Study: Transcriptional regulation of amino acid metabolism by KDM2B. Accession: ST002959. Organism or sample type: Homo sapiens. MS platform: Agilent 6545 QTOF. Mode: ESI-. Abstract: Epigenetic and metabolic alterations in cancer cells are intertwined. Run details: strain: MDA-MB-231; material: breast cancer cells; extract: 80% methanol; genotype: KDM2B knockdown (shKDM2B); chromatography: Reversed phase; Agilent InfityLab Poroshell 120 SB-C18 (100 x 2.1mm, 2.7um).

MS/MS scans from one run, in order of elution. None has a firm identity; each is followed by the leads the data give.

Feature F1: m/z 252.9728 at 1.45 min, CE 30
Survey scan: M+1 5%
71.012 <19>; 94.924 <11>; 96.958 <22>; 115.003 <151> C4H3O4-
133.013 <999> C4H5O5-; 134.016 <33>
Annotation: C4H7NaO9P-; most likely C4H9O9P as [M+Na-2H]-. No structure assigned. This ion alone may not settle the call. Estimated probability 0.80.

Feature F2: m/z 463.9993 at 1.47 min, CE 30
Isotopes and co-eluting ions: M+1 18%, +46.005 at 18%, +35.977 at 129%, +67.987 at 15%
78.957 <858>; 92.927 <53>; 94.924 <54>; 150.042 <83>
158.925 <53>; 180.907 <491>; 198.918 <56> C2HO7P2-; 210.999 <364>
272.958 <89>; 294.939 <198>; 312.947 <999>; 344.041 <211>
346.054 <74>; 362.048 <427> C10H13N5O8P- (piece *OP(=O)(O)OCC1OC(n2cnc3c(=O)nc(N)[nH]c32)C(O)C1O); 366.020 <122> C10H10N5NaO7P-; 427.981 <100>
445.990 <423>; 464.001 <349> precursor
Annotation: Likely Guanosine diphosphate, Nc1nc(=O)c2ncn(C3OC(COP(=O)(O)OP(=O)(O)O)C(O)C3O)c2[nH]1 (C10H15N5O11P2, [M+Na-2H]-). Likely class: Purine nucleotides. This ion alone may not settle the call. Estimated probability 0.77.

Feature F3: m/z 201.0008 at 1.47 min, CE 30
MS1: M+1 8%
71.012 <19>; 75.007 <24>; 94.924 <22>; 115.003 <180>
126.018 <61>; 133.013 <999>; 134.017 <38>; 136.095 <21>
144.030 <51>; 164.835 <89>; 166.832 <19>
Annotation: Unassigned.

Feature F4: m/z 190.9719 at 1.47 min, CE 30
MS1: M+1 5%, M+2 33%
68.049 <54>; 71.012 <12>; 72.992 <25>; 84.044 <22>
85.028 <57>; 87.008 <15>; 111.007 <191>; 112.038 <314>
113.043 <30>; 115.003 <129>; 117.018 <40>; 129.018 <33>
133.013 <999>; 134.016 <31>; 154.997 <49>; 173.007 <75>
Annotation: Not annotated.

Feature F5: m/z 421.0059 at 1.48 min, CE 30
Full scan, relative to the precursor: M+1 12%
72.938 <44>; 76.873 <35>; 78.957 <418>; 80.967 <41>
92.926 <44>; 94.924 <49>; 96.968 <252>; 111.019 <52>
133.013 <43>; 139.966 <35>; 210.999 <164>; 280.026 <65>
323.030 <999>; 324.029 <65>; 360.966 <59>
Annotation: Ion formula probably C9H15N2O13P2-. This ion alone may not settle the call.

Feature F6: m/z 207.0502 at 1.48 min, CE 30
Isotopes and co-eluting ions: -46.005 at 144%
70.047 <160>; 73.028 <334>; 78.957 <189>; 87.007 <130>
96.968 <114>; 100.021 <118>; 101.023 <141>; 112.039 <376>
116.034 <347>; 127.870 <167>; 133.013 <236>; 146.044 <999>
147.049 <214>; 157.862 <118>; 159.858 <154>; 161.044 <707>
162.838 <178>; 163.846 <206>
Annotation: Ion formula C7H11O7-; adduct and structure open. This scan alone may not settle the call.

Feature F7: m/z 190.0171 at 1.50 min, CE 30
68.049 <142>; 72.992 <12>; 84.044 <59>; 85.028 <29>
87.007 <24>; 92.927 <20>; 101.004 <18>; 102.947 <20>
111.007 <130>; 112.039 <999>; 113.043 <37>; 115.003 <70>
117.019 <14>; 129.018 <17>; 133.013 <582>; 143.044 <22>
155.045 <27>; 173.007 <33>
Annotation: No confident match or formula.

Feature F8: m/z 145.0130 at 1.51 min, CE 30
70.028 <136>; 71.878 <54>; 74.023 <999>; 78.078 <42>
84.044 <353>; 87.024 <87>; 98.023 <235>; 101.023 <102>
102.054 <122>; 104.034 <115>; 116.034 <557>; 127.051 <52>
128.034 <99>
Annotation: Neutral losses: CO2 to 101.023.

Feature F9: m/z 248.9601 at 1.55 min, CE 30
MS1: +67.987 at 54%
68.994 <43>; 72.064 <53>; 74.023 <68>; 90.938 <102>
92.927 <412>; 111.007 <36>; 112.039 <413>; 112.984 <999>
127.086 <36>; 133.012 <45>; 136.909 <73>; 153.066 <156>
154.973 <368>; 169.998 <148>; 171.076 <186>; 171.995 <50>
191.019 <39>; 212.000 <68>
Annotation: Ion formula C4F6NaO4-; adduct and structure open. This ion alone may not settle the call. Some main peaks are unassigned, so the spectrum may be mixed.

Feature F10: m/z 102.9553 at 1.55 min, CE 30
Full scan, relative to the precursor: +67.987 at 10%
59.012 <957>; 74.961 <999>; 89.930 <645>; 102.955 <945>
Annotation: Likely inorganic or metal-containing ion. This scan alone may not settle the call. Estimated probability 0.78.

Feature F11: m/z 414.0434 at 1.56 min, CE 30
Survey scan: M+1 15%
69.880 <13>; 78.957 <607>; 92.927 <22>; 94.924 <32>
96.968 <210> H2O4P- dihydrogen phosphate; 134.046 <175>; 138.979 <27>; 150.979 <33>
192.990 <31>; 211.002 <144> C6H4N4O3P-; 214.973 <23>; 346.053 <999> C10H13N5O7P-
347.056 <72>; 368.035 <53> C10H12N5NaO7P-
Annotation: Likely adenosine 5'-monophosphate, Nc1ncnc2c1ncn2C1OC(COP(=O)(O)O)C(O)C1O (C10H14N5O7P, [M-H+HCOONa]-). Likely class: Purine nucleotides. This ion alone may not settle the call. Estimated probability 0.80.

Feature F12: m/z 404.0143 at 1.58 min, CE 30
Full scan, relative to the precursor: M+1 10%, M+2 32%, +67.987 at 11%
78.957 <603>; 96.968 <151>; 111.018 <128> C4H3N2O2-; 112.022 <12>
128.035 <20>; 134.046 <64>; 150.979 <20>; 158.925 <223> CHClO5P-
192.990 <21>; 211.002 <78>; 272.958 <61>; 290.967 <14>
305.020 <25>; 323.029 <13>; 346.054 <999> C10H13N5O7P-; 347.058 <67>
368.034 <32>; 384.986 <34>
Annotation: Ion formula probably C10H13ClN5NaO7P-. This ion alone may not settle the call. Estimated probability 0.82.

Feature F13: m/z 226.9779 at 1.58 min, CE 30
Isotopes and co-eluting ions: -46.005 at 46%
68.994 <382>; 74.023 <15>; 78.957 <37>; 92.927 <28>
94.924 <21>; 99.001 <14>; 112.985 <999> C2F3O2-; 113.988 <18>
130.968 <19>; 132.984 <13>; 133.820 <14>; 142.991 <22>
162.998 <26>; 166.995 <269>; 168.043 <46>
Annotation: Ion formula probably C4HF6O4-. Estimated probability 0.64.

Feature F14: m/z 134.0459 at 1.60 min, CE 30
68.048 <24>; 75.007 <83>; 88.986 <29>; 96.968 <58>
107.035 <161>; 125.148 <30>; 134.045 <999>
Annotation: Ion formula probably C4H8NO4-. This scan alone may not settle the call.

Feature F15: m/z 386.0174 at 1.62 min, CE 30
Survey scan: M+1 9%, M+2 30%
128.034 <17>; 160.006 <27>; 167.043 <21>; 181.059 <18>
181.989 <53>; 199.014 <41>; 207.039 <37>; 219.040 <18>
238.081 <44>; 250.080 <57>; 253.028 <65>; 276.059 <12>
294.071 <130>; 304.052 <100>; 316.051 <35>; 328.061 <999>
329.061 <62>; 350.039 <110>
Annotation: Ion formula probably C9H14N3O10P2-. This scan alone may not settle the call. Some main peaks are unassigned, so the spectrum may be mixed.
